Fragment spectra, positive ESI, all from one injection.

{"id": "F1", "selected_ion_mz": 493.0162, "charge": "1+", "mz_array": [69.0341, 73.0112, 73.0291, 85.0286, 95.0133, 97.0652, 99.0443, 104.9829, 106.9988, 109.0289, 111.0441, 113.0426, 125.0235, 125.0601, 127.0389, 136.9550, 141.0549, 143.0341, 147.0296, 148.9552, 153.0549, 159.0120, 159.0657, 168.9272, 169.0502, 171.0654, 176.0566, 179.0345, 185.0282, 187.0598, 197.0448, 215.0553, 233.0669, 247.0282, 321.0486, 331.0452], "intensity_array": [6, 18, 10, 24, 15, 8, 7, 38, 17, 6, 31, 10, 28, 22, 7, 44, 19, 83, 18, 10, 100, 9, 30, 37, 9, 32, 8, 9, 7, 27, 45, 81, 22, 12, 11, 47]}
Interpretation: Low-mass fragments fit 171.0654 C8H11O4+, 159.0657 C7H11O4+, 153.0549 C8H9O3+, 143.0341 C6H7O4+, 141.0549 C7H9O3+, 127.0389 C6H7O3+, 125.0601 C7H9O2+, 125.0235 C6H5O3+, 111.0441 C6H7O2+, 109.0289 C6H5O2+, 99.0443 C5H7O2+, 97.0652 C6H9O+, 95.0133 C5H3O2+, 85.0286 C4H5O2+, 69.0341 C4H5O+. No formula scored well. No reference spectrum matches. Retention 431 s.

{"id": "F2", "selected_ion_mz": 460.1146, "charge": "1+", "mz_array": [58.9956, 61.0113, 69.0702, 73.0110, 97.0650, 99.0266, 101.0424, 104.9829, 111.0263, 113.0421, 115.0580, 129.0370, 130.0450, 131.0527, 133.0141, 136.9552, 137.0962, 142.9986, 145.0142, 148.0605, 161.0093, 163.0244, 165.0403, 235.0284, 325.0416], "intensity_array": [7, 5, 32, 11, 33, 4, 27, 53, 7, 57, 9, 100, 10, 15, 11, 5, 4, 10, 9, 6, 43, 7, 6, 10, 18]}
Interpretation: Low-mass fragments fit 148.0605 C5H10NO4+, 97.0650 C6H9O+, 69.0702 C5H9+. No formula scored well. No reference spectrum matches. Retention 432 s.

{"id": "F3", "selected_ion_mz": 338.2695, "charge": "1+", "mz_array": [60.0451, 62.0606, 67.0551, 71.0862, 87.0994, 107.0857, 109.1013, 149.1336, 196.1336, 198.1495, 214.1442, 277.2159, 283.7555, 292.1186, 320.2590, 321.2447, 338.2708], "intensity_array": [12, 100, 8, 8, 5, 8, 8, 6, 37, 8, 41, 6, 5, 9, 83, 7, 20], "label": ["C2H6NO+", "C2H8NO+", "C5H7+", "C5H11+", "", "C8H11+", "C8H13+", "C11H17+ loss of C9H19NO3", "C11H18NO2+ loss of C9H18O", "C11H20NO2+ loss of C9H16O", "C11H20NO3+ loss of C9H16", "C18H29O2+ loss of C2H7NO", "", "", "C20H34NO2+ loss of H2O", "", "C20H36NO3+ precursor"]}
Interpretation: Tentatively the lipid NAE 18:3;O (C20H35NO3, [M+H]+). Retention 432 s.

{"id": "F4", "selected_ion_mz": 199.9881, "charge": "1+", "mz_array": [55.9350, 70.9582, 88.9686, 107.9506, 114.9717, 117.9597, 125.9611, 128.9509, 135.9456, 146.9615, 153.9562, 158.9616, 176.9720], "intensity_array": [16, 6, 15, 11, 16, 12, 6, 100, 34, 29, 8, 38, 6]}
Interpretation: Likely inorganic or metal-containing ion. Retention 432 s.

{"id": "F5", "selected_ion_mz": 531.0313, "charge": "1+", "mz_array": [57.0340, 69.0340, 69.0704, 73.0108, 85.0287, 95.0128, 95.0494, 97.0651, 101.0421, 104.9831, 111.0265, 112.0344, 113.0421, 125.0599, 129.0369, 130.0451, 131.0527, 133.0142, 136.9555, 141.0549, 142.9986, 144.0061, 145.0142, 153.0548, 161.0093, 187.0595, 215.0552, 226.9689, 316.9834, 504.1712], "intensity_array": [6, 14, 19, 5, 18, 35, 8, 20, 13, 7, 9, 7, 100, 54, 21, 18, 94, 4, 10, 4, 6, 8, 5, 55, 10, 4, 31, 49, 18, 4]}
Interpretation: Low-mass fragments fit 153.0548 C8H9O3+, 125.0599 C7H9O2+, 97.0651 C6H9O+, 95.0494 C6H7O+, 95.0128 C5H3O2+, 85.0287 C4H5O2+, 69.0704 C5H9+, 69.0340 C4H5O+, 57.0340 C3H5O+. No formula scored well. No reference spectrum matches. Retention 433 s.

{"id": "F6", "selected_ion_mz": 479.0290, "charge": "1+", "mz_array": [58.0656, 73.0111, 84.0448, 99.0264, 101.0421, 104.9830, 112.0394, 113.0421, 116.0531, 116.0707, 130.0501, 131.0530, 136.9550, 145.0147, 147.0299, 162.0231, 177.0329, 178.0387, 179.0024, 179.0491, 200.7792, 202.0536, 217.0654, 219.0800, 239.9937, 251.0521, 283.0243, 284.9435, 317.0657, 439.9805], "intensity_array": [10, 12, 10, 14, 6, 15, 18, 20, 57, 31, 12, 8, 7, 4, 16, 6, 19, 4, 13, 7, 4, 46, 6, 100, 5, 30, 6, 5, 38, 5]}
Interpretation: Low-mass fragments fit 130.0501 C5H8NO3+, 116.0707 C5H10NO2+, 112.0394 C5H6NO2+, 84.0448 C4H6NO+, 58.0656 C3H8N+. No formula scored well. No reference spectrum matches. Retention 433 s.

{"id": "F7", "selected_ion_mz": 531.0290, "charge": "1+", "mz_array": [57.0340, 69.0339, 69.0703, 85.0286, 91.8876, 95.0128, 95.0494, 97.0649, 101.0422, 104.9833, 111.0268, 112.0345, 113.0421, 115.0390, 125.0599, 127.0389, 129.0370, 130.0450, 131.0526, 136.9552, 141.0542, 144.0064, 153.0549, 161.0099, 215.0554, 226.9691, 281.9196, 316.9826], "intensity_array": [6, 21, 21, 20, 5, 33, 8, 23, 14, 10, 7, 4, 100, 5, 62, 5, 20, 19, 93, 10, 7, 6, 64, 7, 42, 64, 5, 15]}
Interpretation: Low-mass fragments fit 153.0549 C8H9O3+, 125.0599 C7H9O2+, 115.0390 C5H7O3+, 97.0649 C6H9O+, 95.0494 C6H7O+, 95.0128 C5H3O2+, 85.0286 C4H5O2+, 69.0703 C5H9+, 69.0339 C4H5O+, 57.0340 C3H5O+. No formula scored well. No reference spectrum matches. Retention 434 s.

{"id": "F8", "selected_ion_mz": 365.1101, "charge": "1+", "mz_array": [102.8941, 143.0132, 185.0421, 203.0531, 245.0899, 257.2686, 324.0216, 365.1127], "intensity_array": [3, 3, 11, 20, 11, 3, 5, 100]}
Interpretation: Formula candidates: C16H21N4O2S2+ 0.15. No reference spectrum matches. Retention 434 s.

{"id": "F9", "selected_ion_mz": 603.0798, "charge": "1+", "mz_array": [153.0185, 273.0399, 303.0504, 423.0720, 451.0664], "intensity_array": [56, 23, 100, 9, 16], "label": ["C7H5O4+", "C14H9O6+", "C15H11O7+", "C22H15O9+ loss of C8H4O5", "C23H15O10+ loss of C7H4O4"]}
Interpretation: Tentative composition C30H19O14+. Retention 435 s.
Possible structures for C30H18O14 [M+H]+ (probability): O=C1c2c(O)cc(O)cc2OC2(c3ccc(O)c(O)c3)Oc3ccc(-c4oc5cc(O)cc(O)c5c(=O)c4O)cc3OC12O (0.43) | O=C1c2c(O)cc(O)cc2OC2(c3ccc(O)c(O)c3)Oc3cc(-c4oc5cc(O)cc(O)c5c(=O)c4O)ccc3OC12O (0.09) | none of these (0.48)

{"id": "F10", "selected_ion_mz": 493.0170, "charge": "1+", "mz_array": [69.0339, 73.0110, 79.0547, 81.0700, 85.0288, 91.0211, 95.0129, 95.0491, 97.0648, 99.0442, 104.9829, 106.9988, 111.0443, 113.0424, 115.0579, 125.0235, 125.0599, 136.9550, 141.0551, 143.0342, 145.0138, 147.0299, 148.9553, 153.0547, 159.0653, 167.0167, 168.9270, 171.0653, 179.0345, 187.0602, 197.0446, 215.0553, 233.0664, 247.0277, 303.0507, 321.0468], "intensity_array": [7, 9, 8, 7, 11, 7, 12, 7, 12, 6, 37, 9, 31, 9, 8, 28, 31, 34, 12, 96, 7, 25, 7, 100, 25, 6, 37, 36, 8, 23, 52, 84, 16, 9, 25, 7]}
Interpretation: Low-mass fragments fit 159.0653 C7H11O4+, 153.0547 C8H9O3+, 145.0138 C5H5O5+, 143.0342 C6H7O4+, 141.0551 C7H9O3+, 125.0599 C7H9O2+, 125.0235 C6H5O3+, 111.0443 C6H7O2+, 99.0442 C5H7O2+, 97.0648 C6H9O+, 95.0491 C6H7O+, 95.0129 C5H3O2+, 85.0288 C4H5O2+, 81.0700 C6H9+, 79.0547 C6H7+, 69.0339 C4H5O+. No formula scored well. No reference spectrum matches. Retention 437 s.

{"id": "F11", "selected_ion_mz": 343.1330, "charge": "1+", "mz_array": [55.0184, 69.0339, 73.0110, 84.0446, 91.8894, 96.0810, 104.9831, 112.0394, 116.0170, 119.0165, 130.0501, 144.0117, 146.0756, 152.0529, 162.0224, 166.0688, 222.0954, 226.1220, 230.0487, 240.1059, 248.0595, 250.0903, 269.0963, 302.0378, 307.1116, 325.1237, 343.1328], "intensity_array": [5, 68, 4, 7, 6, 55, 6, 9, 22, 17, 31, 65, 4, 7, 7, 6, 22, 3, 42, 51, 13, 23, 7, 5, 11, 5, 100], "label": ["C3H3O+", "C4H5O+", "C3H5S+", "C4H6NO+", "", "C6H10N+", "", "C5H6NO2+", "C4H6NOS+", "C4H7O2S+", "C5H8NO3+", "C5H6NO2S+ loss of C10H17NO3", "", "C8H10NS+ loss of C7H13NO5", "C5H8NO3S+ loss of C10H15NO2", "C9H12NS+ loss of C6H11NO5", "C12H16NOS+ loss of C3H7NO4", "", "C9H12NO4S+ loss of C6H11NO", "C12H18NO2S+ loss of C3H5NO3", "C9H14NO5S+ loss of C6H9N", "C13H16NO2S+ loss of C2H7NO3", "C12H17N2O3S+ loss of C3H6O2", "", "C15H19N2O3S+ loss of 2 H2O", "", "C15H23N2O5S+ precursor"]}
Interpretation: Tentative composition C15H23N2O5S+. Class: Carboxylic acids and derivatives. Retention 438 s.

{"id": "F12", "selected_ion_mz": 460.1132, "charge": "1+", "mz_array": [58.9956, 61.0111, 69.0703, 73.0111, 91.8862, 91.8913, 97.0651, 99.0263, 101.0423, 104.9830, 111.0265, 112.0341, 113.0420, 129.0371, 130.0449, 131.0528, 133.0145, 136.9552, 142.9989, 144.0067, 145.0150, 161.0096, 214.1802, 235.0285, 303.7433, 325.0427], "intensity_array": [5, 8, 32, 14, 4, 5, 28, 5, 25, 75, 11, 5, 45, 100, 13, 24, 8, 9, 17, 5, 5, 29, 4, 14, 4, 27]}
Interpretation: Low-mass fragments fit 97.0651 C6H9O+, 69.0703 C5H9+. No formula scored well. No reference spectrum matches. Retention 438 s.

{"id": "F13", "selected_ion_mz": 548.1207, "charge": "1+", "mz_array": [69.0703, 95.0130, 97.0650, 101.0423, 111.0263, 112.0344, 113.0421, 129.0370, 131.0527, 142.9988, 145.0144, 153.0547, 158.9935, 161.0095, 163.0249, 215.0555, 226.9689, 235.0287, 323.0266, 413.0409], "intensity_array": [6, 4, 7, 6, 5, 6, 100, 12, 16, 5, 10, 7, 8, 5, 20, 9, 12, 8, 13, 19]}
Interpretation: Low-mass fragments fit 153.0547 C8H9O3+, 97.0650 C6H9O+, 69.0703 C5H9+. No formula scored well. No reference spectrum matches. Retention 440 s.

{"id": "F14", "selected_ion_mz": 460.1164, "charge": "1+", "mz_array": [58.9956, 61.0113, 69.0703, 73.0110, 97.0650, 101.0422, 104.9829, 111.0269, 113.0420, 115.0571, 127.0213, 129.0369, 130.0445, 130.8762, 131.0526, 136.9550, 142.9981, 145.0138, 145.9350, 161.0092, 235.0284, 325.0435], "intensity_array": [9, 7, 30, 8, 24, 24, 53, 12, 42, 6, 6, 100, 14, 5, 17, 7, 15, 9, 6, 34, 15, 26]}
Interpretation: Low-mass fragments fit 145.0138 C5H5O5+, 142.9981 C5H3O5+, 97.0650 C6H9O+, 69.0703 C5H9+. No formula scored well. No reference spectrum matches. Retention 440 s.

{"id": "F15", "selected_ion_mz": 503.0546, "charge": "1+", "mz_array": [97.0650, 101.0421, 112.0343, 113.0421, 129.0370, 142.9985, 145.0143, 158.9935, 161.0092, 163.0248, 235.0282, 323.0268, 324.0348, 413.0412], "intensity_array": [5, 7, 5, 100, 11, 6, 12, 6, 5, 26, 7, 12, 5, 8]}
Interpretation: Formula candidates: C17H19N4O10S2+ 0.15. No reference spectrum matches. Retention 440 s.

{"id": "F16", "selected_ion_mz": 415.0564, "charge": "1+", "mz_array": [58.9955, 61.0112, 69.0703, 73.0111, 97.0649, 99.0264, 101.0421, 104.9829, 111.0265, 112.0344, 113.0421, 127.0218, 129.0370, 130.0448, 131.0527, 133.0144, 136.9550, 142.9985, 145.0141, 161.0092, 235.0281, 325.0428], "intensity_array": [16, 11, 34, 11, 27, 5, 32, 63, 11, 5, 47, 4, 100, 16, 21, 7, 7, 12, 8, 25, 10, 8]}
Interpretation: Low-mass fragments fit 97.0649 C6H9O+, 69.0703 C5H9+. No formula scored well. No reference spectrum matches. Retention 441 s.

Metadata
MS platform: Q Exactive
Sample metadata: extract: methanol-water 1:1; method: reverse phase C18, positive ESI, Q Exactive; material: Onions
Data set: Burger ingredients common human diet
